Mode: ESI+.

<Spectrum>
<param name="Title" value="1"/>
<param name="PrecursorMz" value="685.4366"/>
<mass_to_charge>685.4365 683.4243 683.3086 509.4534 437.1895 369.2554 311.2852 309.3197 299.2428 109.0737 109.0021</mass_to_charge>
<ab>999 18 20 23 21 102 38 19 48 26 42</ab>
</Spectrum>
Tentative composition C37H67O7P2+. A better scan would help confirm this. Elutes at 7.1 min.

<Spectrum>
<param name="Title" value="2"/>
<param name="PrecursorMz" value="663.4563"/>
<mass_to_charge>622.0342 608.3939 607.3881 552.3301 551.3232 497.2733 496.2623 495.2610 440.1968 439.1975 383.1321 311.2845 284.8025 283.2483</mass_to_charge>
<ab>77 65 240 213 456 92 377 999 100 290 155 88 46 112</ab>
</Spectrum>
Ion formula C42H64O4P+; adduct and structure open. A better scan would help confirm this. Elutes at 7.1 min.

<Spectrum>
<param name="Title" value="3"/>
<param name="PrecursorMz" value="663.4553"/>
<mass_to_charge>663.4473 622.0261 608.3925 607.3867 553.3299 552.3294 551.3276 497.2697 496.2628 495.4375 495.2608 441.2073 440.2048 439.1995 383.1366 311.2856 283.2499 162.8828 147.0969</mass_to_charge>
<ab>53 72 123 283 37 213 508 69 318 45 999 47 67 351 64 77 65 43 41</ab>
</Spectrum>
Ion formula C42H64O4P+; adduct and structure open. A better scan would help confirm this. Some main peaks are unassigned, so the spectrum may be mixed. Elutes at 7.1 min.

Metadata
Study organism: Skin microbe isolates
MS platform: impact HD
Study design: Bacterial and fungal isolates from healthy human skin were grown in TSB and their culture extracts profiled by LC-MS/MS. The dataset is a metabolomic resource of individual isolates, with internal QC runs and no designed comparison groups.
Material: culture extract of skin isolate
Medium: TSB
Extract: SPE HLB, 100% MeOH elution
Setting: human skin isolate
Dataset: Human Skin Microbiome Isolates
Tags: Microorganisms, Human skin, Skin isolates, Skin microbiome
